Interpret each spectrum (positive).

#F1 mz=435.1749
peakList = {75.0443: (35, "C3H7O2+"), 93.0547: (100, "C3H9O3+"), 106.0663: (24, "C7H8N+"), 107.0501: (19, "C7H7O+"), 132.0446: (50, "C8H6NO+"), 149.0236: (27, "C8H5O3+"), 150.0563: 7, 155.0721: 7, 167.0702: (61, "C9H11O3+"), 181.0496: (41, "C9H9O4+"), 205.0898: 5, 225.1051: 6, 233.0816: (26, "C13H13O4+"), 325.1228: 6, 343.1347: 18, 387.1478: 5, 417.1606: 26, 418.1703: 5}
Call: C21H27N2O8+; most likely C21H26N2O8 as [M+H]+. No structure assigned. Class: Benzene and substituted derivatives. A better scan would help confirm this. Retention time: 2.8 min.
Candidates for C21H26N2O8 [M+H]+, with the chance of each: O=C(Nc1ccc(Cc2ccc(NC(=O)OCC(O)CO)cc2)cc1)OCC(O)CO (in silico) (15%); not listed (85%)

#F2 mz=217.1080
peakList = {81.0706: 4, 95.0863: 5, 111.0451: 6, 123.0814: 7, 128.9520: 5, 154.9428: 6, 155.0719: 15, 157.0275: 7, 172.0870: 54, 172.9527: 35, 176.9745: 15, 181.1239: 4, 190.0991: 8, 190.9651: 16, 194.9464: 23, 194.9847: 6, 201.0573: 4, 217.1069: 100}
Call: Tentative composition C11H13N4O+. The call may need more than this one scan. Retention time: 2.9 min.

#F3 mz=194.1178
peakList = {93.0698: 2, 107.0492: (4, "C7H7O+ loss of C4H9NO"), 109.9588: 2, 113.9637: 13, 122.0601: 1, 131.9743: 7, 135.0441: (53, "C8H7O2+ loss of C3H9N"), 136.0475: 6, 136.0695: 1, 145.0753: 1, 149.0598: 1, 149.9616: 2, 150.0550: (10, "C8H8NO2+ loss of C3H8"), 172.9773: 1, 178.0499: 13, 194.1176: (100, "C11H16NO2+ precursor")}
Call: C11H16NO2+; most likely C11H15NO2 as [M+H]+. No structure assigned. Retention time: 2.9 min.

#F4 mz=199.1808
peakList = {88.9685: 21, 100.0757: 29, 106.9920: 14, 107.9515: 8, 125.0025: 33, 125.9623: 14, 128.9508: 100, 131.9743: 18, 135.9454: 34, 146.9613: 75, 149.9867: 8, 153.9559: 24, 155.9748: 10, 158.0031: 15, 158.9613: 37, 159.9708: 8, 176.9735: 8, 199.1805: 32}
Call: Tentative composition C11H23N2O+. The call may need more than this one scan. Much of the strong signal is not assigned to this ion. Retention time: 2.9 min.

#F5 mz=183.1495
peakList = {83.0493: (11, "C5H7O+"), 84.0809: 3, 84.9598: 36, 85.0648: (9, "C5H9O+ loss of C5H10N2"), 100.0757: (100, "C5H10NO+ loss of C5H9N"), 101.0789: 8, 102.9702: 7, 113.9637: 29, 120.9808: 3, 128.0306: 6, 131.9742: 13, 141.9586: 5, 143.9968: 8, 156.1384: (87, "C9H18NO+ loss of HCN"), 157.1418: 12, 159.9692: 6, 162.0073: 9, 183.1493: (12, "C10H19N2O+ precursor")}
Call: C10H19N2O+; most likely C10H18N2O as [M+H]+. No structure assigned. A better scan would help confirm this. Retention time: 2.9 min.

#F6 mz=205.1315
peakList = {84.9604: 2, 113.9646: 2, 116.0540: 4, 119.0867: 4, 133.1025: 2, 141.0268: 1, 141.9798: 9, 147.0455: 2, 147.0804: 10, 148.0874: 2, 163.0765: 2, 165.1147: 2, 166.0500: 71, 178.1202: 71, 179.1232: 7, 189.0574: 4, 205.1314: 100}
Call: Tentative composition C10H18N2NaO+. Retention time: 2.9 min.

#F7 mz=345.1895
peakList = {80.9484: 2, 137.0597: (8, "C8H9O2+"), 151.0396: 1, 273.1391: 3, 273.1669: (57, "C12H26NaO5+ loss of C3H4O2"), 274.1705: 9, 299.0906: 4, 329.1072: 2, 329.1970: 3, 345.1887: (100, "C15H30NaO7+ precursor")}
Call: C15H30NaO7+; most likely C15H30O7 as [M+Na]+. No structure assigned. Retention time: 2.9 min.
Candidates for C15H30O7 [M+Na]+, with the chance of each: CCCCOCCOCCOCCOCCOCCC(=O)O (48%); CC(O)COC(C)COC(C)COC(C)COCCC(=O)O (8%); not listed (44%)

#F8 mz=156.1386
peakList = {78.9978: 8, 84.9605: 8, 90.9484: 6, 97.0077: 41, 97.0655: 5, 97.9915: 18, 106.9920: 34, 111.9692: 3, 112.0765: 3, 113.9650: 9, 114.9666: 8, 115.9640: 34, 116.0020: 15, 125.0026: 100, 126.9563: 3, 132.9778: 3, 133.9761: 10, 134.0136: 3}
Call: Tentative composition C9H18NO+. Possibly formed in the source. Much of the strong signal is not assigned to this ion. Retention time: 2.9 min.

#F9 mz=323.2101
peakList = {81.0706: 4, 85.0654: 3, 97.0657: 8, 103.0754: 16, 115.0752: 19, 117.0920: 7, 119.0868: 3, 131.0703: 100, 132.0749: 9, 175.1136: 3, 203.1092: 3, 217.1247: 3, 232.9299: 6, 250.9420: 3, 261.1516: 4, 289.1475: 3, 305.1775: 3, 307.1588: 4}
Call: By mass alone: 117.0920 C6H13O2+, 97.0657 C6H9O+. No formula scored well. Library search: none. Retention time: 2.9 min.

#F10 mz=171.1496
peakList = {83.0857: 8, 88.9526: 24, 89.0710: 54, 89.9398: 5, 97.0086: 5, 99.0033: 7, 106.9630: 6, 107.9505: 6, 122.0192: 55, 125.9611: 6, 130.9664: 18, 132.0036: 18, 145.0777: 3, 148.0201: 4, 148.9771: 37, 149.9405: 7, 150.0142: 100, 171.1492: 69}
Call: Tentative composition C9H19N2O+. The call may need more than this one scan. Much of the strong signal is not assigned to this ion. Retention time: 2.9 min.

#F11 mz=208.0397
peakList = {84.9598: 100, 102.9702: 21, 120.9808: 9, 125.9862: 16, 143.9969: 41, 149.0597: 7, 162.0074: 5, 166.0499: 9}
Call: Likely calcium adduct ion: CaC7H10N3O2+. Retention time: 2.9 min.

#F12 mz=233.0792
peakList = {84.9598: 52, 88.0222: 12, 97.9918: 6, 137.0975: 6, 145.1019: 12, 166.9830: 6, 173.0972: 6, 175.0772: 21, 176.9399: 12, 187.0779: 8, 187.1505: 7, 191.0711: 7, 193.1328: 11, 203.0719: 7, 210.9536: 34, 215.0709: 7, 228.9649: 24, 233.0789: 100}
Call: Reads as inorganic or metal-containing ion. A better scan would help confirm this. Retention time: 2.9 min.

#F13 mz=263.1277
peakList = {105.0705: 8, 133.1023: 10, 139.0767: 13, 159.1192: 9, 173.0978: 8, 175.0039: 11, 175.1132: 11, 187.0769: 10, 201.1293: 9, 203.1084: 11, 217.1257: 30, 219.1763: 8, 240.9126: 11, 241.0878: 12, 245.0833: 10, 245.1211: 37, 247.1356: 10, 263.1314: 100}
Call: By mass alone: 133.1023 C10H13+, 105.0705 C8H9+. No formula scored well. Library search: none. Retention time: 2.9 min.

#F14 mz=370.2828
peakList = {81.0707: 3, 86.0970: 3, 89.0605: 3, 95.0500: 3, 101.0607: 4, 103.0754: (100, "C5H11O2+"), 104.0793: 4, 115.0762: (5, "C6H11O2+"), 117.0919: (4, "C6H13O2+"), 121.0288: 3, 124.0870: 48, 133.0867: (7, "C6H13O3+"), 161.1174: (33, "C8H17O3+"), 237.2478: 3, 353.2603: 14}
Call: C17H40NO7+; most likely C17H36O7 as [M+NH4]+. No structure assigned. A better scan would help confirm this. Retention time: 2.9 min.

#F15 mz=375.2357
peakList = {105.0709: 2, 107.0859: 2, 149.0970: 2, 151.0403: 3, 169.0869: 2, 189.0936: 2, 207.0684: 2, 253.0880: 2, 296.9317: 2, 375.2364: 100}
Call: Ion formula C17H36NaO7+; adduct and structure open. Another ion of the same compound would help confirm this. Retention time: 2.9 min.

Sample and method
Sample origin: Zea mays
Instrument: Q-Exactive
Study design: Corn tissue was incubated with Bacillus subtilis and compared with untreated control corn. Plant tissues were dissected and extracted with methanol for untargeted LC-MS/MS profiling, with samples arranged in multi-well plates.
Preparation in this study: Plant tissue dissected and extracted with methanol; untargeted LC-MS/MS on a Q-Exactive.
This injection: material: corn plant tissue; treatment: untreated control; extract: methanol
Dataset: Corn-Bacillus Interaction V
Repository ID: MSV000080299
